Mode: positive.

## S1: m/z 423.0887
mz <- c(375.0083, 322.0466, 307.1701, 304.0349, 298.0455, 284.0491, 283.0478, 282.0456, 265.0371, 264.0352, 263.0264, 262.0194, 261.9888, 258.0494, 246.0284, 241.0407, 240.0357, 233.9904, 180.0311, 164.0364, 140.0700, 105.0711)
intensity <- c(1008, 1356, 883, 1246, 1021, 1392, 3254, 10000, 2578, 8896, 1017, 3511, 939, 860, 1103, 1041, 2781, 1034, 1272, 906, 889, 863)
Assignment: Formula candidates: C15H23N2O8S2+ (score 0.27, explains 93%). Elutes at 0.8 min.

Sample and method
Sample origin: Zea mays
Mass spectrometer: Q-Exactive
Preparation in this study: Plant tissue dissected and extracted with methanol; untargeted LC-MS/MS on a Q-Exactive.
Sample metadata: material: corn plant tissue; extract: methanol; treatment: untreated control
Dataset: Corn-Bacillus Interaction V
